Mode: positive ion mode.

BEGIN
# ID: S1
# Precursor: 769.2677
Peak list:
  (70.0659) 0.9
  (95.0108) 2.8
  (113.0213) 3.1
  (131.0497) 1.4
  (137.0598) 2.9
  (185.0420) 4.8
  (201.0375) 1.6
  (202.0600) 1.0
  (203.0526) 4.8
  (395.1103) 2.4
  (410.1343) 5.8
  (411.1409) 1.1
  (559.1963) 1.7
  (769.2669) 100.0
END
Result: Small ions: 137.0598 C8H9O2+. Collision energy 27.5.

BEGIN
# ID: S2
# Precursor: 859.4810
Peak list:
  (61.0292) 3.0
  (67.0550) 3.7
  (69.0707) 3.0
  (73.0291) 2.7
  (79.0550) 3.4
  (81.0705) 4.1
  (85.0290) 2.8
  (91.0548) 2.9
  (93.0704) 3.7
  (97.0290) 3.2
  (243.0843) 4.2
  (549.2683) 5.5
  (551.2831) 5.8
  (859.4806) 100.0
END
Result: Small ions: 97.0290 C5H5O2+, 93.0704 C7H9+, 91.0548 C7H7+, 85.0290 C4H5O2+. Collision energy 27.5.

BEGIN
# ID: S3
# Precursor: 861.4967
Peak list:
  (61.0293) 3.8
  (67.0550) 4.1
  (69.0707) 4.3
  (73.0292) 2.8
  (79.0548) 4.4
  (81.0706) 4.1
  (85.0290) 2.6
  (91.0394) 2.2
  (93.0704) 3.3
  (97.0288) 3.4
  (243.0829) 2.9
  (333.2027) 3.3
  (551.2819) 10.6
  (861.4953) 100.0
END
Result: Small ions: 97.0288 C5H5O2+, 93.0704 C7H9+, 91.0394 C3H7O3+, 85.0290 C4H5O2+, 79.0548 C6H7+. Collision energy 27.5.

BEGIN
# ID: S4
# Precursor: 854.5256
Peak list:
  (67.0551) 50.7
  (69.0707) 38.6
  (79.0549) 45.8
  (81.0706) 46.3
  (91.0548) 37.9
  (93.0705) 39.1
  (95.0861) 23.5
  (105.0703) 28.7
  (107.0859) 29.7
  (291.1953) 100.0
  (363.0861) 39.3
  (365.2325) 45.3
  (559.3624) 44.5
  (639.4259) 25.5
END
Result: Small ions: 107.0859 C8H11+, 105.0703 C8H9+, 95.0861 C7H11+, 93.0705 C7H9+, 91.0548 C7H7+. Collision energy 27.5.

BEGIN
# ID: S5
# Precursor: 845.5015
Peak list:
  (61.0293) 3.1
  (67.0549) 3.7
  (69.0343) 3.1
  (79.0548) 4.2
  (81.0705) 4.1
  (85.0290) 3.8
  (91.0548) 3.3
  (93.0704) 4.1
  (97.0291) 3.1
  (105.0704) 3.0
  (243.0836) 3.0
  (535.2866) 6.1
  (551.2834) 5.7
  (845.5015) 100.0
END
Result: Small ions: 105.0704 C8H9+, 93.0704 C7H9+, 91.0548 C7H7+, 81.0705 C6H9+, 79.0548 C6H7+. Collision energy 27.5.

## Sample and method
Study organism: Rostellularia procumbens
Instrument: Q Exactive
Dataset: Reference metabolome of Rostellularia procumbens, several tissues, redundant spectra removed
